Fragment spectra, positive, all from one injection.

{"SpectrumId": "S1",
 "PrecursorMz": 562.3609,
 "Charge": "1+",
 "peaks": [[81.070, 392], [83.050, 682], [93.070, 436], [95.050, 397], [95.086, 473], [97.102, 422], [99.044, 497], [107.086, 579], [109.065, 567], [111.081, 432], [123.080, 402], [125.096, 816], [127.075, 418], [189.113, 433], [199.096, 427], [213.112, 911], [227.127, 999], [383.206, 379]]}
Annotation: Small ions: 127.075 C7H11O2+, 111.081 C7H11O+, 109.065 C7H9O+, 107.086 C8H11+, 99.044 C5H7O2+, 97.102 C7H13+, 95.086 C7H11+, 95.050 C6H7O+, 93.070 C7H9+, 83.050 C5H7O+, 81.070 C6H9+. Candidate ion formulas, none certain: C27H53N3O7P+ (score 0.10, explains 95%). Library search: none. tR 4.2 min.

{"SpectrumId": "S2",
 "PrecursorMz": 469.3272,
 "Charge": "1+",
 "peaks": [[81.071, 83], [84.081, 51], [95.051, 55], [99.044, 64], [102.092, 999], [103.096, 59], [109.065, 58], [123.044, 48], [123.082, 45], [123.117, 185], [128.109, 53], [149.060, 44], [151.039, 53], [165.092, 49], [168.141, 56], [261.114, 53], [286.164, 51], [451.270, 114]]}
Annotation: Small ions: 123.117 C9H15+, 109.065 C7H9O+, 102.092 C5H12NO+, 99.044 C5H7O2+, 84.081 C5H10N+. Candidate ion formulas, none certain: C25H45N2O6+ (score 0.33, explains 61%). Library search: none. tR 3.0 min.

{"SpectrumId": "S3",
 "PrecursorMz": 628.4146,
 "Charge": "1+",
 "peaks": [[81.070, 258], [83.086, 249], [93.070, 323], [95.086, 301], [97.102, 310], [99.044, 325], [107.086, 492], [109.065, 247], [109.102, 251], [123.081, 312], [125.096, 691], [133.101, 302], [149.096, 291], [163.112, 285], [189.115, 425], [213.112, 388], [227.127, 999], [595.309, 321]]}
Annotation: Small ions: 163.112 C11H15O+, 109.102 C8H13+, 109.065 C7H9O+, 107.086 C8H11+, 99.044 C5H7O2+, 97.102 C7H13+, 95.086 C7H11+, 93.070 C7H9+, 83.086 C6H11+, 81.070 C6H9+. Formula: undetermined. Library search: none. tR 4.9 min.

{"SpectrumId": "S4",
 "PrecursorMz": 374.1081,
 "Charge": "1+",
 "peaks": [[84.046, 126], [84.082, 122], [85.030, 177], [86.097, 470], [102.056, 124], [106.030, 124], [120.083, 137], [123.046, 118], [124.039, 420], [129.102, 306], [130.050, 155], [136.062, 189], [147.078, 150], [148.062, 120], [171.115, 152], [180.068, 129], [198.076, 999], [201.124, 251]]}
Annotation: Composition C15H20NO10+; not identified further. A better scan would help confirm this. tR 0.5 min.

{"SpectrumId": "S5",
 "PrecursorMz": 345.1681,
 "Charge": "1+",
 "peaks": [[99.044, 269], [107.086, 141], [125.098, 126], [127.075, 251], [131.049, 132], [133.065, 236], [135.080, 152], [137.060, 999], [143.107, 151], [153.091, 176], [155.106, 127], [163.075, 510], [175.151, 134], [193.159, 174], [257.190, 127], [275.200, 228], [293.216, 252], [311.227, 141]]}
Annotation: Ion C20H25O5+, likely [M+H]+ of C20H24O5; structure open. tR 3.0 min.
Fragment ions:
- 99.044: C5H7O2+
- 107.086: C8H11+
- 127.075: C7H11O2+
- 131.049: C9H7O+
- 133.065: C9H9O+
- 137.060: C8H9O2+
- 143.107: C8H15O2+
- 155.106: C9H15O2+
- 163.075: C10H11O2+
- 193.159: C13H21O+
- 257.190: C18H25O+ (loss of C2O4)

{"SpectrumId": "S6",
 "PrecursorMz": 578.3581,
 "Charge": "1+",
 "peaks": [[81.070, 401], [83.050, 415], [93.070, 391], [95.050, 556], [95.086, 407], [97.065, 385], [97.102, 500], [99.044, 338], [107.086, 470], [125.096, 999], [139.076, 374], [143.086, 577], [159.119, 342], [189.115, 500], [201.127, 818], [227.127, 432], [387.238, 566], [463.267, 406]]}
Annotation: Small ions: 143.086 C11H11+, 107.086 C8H11+, 99.044 C5H7O2+, 97.102 C7H13+, 97.065 C6H9O+, 95.086 C7H11+, 95.050 C6H7O+, 93.070 C7H9+, 83.050 C5H7O+, 81.070 C6H9+. Formula: undetermined. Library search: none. tR 4.3 min.

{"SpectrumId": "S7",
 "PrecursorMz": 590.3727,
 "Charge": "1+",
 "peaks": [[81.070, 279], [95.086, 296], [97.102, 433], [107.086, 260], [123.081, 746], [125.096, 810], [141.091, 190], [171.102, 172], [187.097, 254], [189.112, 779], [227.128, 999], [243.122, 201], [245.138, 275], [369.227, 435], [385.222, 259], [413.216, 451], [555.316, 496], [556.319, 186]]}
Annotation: Small ions: 171.102 C9H15O3+, 141.091 C8H13O2+, 107.086 C8H11+, 97.102 C7H13+, 95.086 C7H11+, 81.070 C6H9+. Formula: undetermined. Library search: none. tR 4.7 min.

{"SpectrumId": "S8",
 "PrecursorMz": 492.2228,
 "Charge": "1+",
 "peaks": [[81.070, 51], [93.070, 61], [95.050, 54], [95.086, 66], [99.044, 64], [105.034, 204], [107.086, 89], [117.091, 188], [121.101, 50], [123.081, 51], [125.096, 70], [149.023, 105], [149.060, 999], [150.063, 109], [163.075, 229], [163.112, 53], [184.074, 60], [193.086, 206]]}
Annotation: Ion C25H34NO9+, likely [M+NH4]+ of C25H30O9; structure open. Likely class: Benzene and substituted derivatives. A better scan would help confirm this. tR 4.8 min.
Fragment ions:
- 81.070: C6H9+
- 93.070: C7H9+
- 95.050: C6H7O+
- 95.086: C7H11+
- 99.044: C5H7O2+
- 105.034: C7H5O+
- 107.086: C8H11+
- 117.091: C6H13O2+
- 149.023: C8H5O3+
- 149.060: C9H9O2+
- 163.075: C10H11O2+
- 163.112: C11H15O+
- 193.086: C11H13O3+

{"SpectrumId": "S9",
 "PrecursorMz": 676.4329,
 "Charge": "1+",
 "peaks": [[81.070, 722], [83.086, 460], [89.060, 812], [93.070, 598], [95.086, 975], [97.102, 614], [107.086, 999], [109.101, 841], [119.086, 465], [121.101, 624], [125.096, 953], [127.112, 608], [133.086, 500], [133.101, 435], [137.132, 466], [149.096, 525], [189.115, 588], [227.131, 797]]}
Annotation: Small ions: 137.132 C10H17+, 127.112 C8H15O+, 119.086 C9H11+, 109.101 C8H13+, 107.086 C8H11+, 97.102 C7H13+, 95.086 C7H11+, 93.070 C7H9+, 89.060 C4H9O2+, 83.086 C6H11+, 81.070 C6H9+. Often a marker: 89.060 (polyethylene glycol unit); isomers are possible. Formula: undetermined. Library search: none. tR 5.2 min.

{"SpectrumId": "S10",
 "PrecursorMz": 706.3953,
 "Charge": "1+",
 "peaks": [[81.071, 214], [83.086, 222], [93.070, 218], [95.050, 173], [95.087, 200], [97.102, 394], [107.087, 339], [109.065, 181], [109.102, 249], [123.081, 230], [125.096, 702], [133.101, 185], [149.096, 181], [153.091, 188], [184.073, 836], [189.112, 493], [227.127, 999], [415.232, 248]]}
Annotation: Small ions: 109.102 C8H13+, 109.065 C7H9O+, 97.102 C7H13+, 95.050 C6H7O+, 93.070 C7H9+, 83.086 C6H11+. Formula: undetermined. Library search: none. tR 4.6 min.

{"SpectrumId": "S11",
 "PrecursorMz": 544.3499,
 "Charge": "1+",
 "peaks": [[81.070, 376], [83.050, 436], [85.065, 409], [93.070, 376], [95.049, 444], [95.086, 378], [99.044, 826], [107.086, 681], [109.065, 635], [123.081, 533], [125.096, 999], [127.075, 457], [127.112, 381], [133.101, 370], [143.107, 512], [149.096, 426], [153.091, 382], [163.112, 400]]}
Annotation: Ion formula probably C28H50NO9+. tR 4.0 min.
Fragment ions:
- 81.070: C6H9+
- 83.050: C5H7O+
- 85.065: C5H9O+
- 93.070: C7H9+
- 95.049: C6H7O+
- 95.086: C7H11+
- 99.044: C5H7O2+
- 107.086: C8H11+
- 109.065: C7H9O+
- 127.075: C7H11O2+
- 127.112: C8H15O+
- 143.107: C8H15O2+
- 163.112: C11H15O+

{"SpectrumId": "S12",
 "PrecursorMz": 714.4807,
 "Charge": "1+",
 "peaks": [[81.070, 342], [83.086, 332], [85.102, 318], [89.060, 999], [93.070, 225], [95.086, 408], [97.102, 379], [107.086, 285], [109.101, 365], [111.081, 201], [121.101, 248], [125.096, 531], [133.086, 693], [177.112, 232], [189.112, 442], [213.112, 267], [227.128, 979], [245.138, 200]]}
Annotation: Small ions: 111.081 C7H11O+, 109.101 C8H13+, 107.086 C8H11+, 97.102 C7H13+, 95.086 C7H11+, 93.070 C7H9+, 89.060 C4H9O2+, 85.102 C6H13+, 83.086 C6H11+, 81.070 C6H9+. Often a marker: 89.060 (polyethylene glycol unit); isomers are possible. Candidate ion formulas, none certain: C38H68NO11+ (score 0.15, explains 100%). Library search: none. tR 5.6 min.

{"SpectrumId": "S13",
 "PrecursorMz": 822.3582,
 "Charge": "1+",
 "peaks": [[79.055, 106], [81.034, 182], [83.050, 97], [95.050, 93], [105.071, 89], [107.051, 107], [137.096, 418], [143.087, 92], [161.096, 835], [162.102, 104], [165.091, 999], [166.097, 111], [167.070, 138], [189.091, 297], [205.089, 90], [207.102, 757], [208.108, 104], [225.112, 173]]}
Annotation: Small ions: 137.096 C9H13O+, 95.050 C6H7O+, 83.050 C5H7O+, 81.034 C5H5O+, 79.055 C6H7+. Formula: undetermined. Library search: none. tR 3.5 min.

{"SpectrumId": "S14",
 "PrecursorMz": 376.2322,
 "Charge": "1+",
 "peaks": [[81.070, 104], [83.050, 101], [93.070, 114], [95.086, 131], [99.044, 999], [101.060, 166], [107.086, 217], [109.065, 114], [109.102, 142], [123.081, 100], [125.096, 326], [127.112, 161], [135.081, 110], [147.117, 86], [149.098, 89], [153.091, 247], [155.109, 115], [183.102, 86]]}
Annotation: Candidate ion formulas, none certain: C18H34NO7+ (score 0.79, explains 92%). If C18H34NO7+: fragments: 183.102 C10H15O3+, 147.117 C11H15+, 127.112 C8H15O+, 109.102 C8H13+, 109.065 C7H9O+, 107.086 C8H11+, 101.060 C5H9O2+, 99.044 C5H7O2+, 95.086 C7H11+, 93.070 C7H9+, 83.050 C5H7O+, 81.070 C6H9+. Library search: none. tR 3.8 min.

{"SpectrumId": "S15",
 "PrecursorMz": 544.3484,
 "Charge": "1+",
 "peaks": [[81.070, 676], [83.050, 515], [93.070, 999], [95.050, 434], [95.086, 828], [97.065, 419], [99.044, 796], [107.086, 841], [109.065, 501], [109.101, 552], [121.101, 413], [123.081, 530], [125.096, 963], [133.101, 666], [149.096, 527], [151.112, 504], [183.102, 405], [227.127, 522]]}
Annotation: Ion formula probably C28H50NO9+. A better scan would help confirm this. tR 5.0 min.
Fragment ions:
- 81.070: C6H9+
- 83.050: C5H7O+
- 93.070: C7H9+
- 95.050: C6H7O+
- 95.086: C7H11+
- 97.065: C6H9O+
- 99.044: C5H7O2+
- 107.086: C8H11+
- 109.065: C7H9O+
- 109.101: C8H13+
- 151.112: C10H15O+
- 183.102: C10H15O3+
- 227.127: C12H19O4+

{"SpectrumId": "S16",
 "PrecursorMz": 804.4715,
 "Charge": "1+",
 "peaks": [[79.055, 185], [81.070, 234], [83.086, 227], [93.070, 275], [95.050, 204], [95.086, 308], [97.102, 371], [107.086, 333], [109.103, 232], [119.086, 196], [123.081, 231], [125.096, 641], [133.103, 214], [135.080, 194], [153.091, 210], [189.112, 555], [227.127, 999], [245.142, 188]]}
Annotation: Small ions: 119.086 C9H11+, 107.086 C8H11+, 97.102 C7H13+, 95.086 C7H11+, 95.050 C6H7O+, 93.070 C7H9+, 83.086 C6H11+, 81.070 C6H9+, 79.055 C6H7+. Formula: undetermined. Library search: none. tR 5.0 min.

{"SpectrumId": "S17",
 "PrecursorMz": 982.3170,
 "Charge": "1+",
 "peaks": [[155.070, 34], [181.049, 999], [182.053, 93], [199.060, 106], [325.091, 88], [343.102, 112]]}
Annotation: Tentatively 4-Hydroxy-2-methoxyphenol 1-O-(6-O-syringoyl)glucoside, COc1cc(O)ccc1OC1OC(COC(=O)c2cc(OC)c(O)c(OC)c2)C(O)C(O)C1O or a related isomer (C22H26O12, [2M+NH4]+). Likely class: Tannins. Another ion of the same compound would help confirm this. tR 2.6 min.
Fragment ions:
- 181.049: C9H9O4+
- 199.060: C9H11O5+
- 325.091: C15H17O8+
- 343.102: C15H19O9+

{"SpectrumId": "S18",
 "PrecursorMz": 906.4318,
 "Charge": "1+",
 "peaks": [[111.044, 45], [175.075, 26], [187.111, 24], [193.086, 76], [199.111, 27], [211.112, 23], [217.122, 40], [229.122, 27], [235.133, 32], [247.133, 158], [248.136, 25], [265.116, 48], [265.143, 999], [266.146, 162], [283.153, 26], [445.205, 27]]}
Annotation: Tentatively dihydrophaseic acid 4-O-glucoside, CC(C=CC1(O)C2(C)COC1(C)CC(OC1OC(CO)C(O)C(O)C1O)C2)=CC(=O)O or a related isomer (C21H32O10, [2M+NH4]+). Likely class: Prenol lipids. Another ion of the same compound would help confirm this. tR 2.2 min.
Fragment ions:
- 111.044: C6H7O2+
- 193.086: C11H13O3+
- 247.133: C15H19O3+
- 265.143: C15H21O4+

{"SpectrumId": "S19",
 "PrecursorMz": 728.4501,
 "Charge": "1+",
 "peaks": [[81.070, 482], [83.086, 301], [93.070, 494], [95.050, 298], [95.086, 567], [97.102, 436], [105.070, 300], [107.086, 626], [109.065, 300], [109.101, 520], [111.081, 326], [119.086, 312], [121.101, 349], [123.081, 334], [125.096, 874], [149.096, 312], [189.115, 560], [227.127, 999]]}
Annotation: Candidate ion formulas, none certain: C38H67NO10P+ (score 0.69, explains 96%). If right, neutral C38H66NO10P, [M+H]+. If C38H67NO10P+: fragments: 227.127 C12H19O4+, 119.086 C9H11+, 111.081 C7H11O+, 109.101 C8H13+, 109.065 C7H9O+, 107.086 C8H11+, 105.070 C8H9+, 97.102 C7H13+, 95.086 C7H11+, 95.050 C6H7O+, 93.070 C7H9+, 83.086 C6H11+, 81.070 C6H9+. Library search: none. tR 5.2 min.

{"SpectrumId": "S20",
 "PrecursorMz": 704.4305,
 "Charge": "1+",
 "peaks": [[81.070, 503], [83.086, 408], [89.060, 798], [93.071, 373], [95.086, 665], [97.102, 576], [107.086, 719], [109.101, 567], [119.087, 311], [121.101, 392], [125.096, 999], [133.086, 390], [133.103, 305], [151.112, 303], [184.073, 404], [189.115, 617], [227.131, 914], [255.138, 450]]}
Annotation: Small ions: 151.112 C10H15O+, 109.101 C8H13+, 107.086 C8H11+, 97.102 C7H13+, 95.086 C7H11+, 89.060 C4H9O2+, 83.086 C6H11+, 81.070 C6H9+. Often a marker: 89.060 (polyethylene glycol unit); isomers are possible. Formula: undetermined. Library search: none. tR 5.2 min.

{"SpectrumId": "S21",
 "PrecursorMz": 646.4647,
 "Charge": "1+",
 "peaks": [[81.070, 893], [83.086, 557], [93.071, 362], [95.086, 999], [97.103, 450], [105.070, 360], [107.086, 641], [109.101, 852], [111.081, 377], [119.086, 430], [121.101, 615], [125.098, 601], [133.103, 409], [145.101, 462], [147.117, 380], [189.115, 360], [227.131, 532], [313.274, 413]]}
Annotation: Small ions: 147.117 C11H15+, 145.101 C11H13+, 119.086 C9H11+, 111.081 C7H11O+, 109.101 C8H13+, 107.086 C8H11+, 105.070 C8H9+, 95.086 C7H11+, 83.086 C6H11+, 81.070 C6H9+. Formula: undetermined. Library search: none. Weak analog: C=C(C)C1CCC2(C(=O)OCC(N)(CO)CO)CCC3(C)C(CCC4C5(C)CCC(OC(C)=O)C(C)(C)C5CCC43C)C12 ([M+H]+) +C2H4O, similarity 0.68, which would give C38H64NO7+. tR 5.8 min.

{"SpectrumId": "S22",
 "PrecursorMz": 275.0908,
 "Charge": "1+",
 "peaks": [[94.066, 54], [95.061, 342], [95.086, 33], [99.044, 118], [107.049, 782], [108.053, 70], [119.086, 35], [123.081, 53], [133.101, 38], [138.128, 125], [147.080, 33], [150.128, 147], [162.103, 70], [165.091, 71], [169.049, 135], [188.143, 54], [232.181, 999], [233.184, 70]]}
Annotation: Composition C15H15O5+; not identified further. Much of the strong signal is not assigned to this ion. tR 3.0 min.

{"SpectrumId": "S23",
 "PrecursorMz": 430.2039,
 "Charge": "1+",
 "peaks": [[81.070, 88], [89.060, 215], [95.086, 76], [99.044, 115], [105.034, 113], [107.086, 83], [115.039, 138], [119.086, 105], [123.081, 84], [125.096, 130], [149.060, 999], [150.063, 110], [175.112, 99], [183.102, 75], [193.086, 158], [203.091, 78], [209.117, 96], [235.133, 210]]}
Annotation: Small ions: 119.086 C9H11+, 115.039 C5H7O3+, 107.086 C8H11+, 99.044 C5H7O2+, 95.086 C7H11+, 89.060 C4H9O2+, 81.070 C6H9+. Often a marker: 89.060 (polyethylene glycol unit); isomers are possible. Candidate ion formulas, none certain: C24H32NO4S+ (score 0.48, explains 92%); C18H33NNaO9+ (score 0.09, explains 95%). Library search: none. tR 4.0 min.

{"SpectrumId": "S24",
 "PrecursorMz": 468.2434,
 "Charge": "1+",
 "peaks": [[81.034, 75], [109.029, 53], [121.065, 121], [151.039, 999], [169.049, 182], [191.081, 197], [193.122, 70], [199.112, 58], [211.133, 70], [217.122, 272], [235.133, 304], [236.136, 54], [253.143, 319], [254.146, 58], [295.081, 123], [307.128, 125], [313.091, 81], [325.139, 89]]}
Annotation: Ion C20H38NO11+, likely [M+NH4]+ of C20H34O11; structure open. tR 2.6 min.
Fragment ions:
- 81.034: C5H5O+
- 109.029: C6H5O2+
- 121.065: C8H9O+
- 151.039: C8H7O3+
- 169.049: C8H9O4+
- 193.122: C12H17O2+
- 199.112: C14H15O+
- 211.133: C12H19O3+
- 217.122: C14H17O2+
- 235.133: C14H19O3+
- 253.143: C14H21O4+

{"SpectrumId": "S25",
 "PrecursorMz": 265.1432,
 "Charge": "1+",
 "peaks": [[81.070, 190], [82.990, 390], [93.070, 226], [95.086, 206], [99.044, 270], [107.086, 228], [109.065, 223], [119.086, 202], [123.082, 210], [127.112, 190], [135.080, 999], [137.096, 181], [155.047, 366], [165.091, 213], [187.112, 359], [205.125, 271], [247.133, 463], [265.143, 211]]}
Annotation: Ion C15H21O4+, likely [M+H]+ of C15H20O4; structure open. tR 4.5 min.
Fragment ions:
- 81.070: C6H9+
- 93.070: C7H9+
- 95.086: C7H11+
- 99.044: C5H7O2+
- 107.086: C8H11+
- 109.065: C7H9O+
- 119.086: C9H11+
- 127.112: C8H15O+
- 137.096: C9H13O+
- 165.091: C10H13O2+
- 187.112: C13H15O+ (loss of C2H6O3)
- 247.133: C15H19O3+ (loss of H2O)
- 265.143: precursor

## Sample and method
Listed for the study as a whole: Homo sapiens, environmental samples
Mass spectrometer: Orbitrap (Q-Exactive)
Preparation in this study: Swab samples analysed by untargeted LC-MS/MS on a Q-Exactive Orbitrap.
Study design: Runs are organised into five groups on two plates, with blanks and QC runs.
Material: swab
Accession: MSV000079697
